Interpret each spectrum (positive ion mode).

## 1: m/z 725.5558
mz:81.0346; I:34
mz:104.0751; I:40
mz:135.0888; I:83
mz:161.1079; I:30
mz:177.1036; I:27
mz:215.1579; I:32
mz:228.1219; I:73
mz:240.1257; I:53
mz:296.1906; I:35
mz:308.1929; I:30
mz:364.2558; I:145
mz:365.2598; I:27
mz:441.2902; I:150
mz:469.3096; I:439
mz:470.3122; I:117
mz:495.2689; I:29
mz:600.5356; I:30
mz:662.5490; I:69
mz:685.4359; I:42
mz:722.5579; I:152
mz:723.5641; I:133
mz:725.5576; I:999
No annotation. Retention 10.5 min.

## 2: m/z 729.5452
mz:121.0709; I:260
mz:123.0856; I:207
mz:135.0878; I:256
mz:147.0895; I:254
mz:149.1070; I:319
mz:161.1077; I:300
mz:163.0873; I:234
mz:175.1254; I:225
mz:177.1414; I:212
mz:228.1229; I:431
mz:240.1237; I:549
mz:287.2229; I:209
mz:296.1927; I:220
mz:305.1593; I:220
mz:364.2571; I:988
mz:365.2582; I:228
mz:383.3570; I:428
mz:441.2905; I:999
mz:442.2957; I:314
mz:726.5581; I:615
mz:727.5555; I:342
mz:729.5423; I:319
Low-mass fragments fit 149.1070 C9H13N2+. Retention 10.5 min.

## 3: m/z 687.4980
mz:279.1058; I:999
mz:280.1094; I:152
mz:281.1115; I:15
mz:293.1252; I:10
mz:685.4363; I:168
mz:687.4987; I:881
Candidate ion formulas, none certain: C37H71N2O7S+, score 0.08. Retention 11.2 min.

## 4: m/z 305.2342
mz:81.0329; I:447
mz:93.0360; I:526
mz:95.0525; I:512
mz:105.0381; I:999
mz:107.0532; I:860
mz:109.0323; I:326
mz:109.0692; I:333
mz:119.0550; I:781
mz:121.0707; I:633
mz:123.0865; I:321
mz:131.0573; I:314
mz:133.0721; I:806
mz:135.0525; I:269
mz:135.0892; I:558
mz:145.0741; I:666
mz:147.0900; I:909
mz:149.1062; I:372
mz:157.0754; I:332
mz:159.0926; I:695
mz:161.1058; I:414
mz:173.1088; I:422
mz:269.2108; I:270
Unknown. Retention 12.4 min.

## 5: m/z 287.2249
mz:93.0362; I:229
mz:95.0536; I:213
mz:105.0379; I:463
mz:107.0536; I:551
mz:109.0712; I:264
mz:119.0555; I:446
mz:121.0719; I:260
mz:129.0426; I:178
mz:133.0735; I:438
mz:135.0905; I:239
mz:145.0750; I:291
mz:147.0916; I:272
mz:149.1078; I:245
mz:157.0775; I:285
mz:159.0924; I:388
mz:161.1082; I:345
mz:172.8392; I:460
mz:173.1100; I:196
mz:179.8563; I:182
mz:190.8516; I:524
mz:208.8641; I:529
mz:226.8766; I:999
Low-mass fragments fit 149.1078 C9H13N2+. Retention 12.5 min.

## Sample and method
Sample origin: Sarcophyton glaucum
Instrument: maXis
Setting: Pinchers
Strain: S. glaucum clade D
Method: C18 reverse phase, ESI positive, maXis
Latitude and longitude as deposited: 7.34 N, 134.43 E
Material: soft coral crude extract
Extract: dichloromethane-methanol (1:1)
Project: Sarcophyton coral samples from Palau
Keywords: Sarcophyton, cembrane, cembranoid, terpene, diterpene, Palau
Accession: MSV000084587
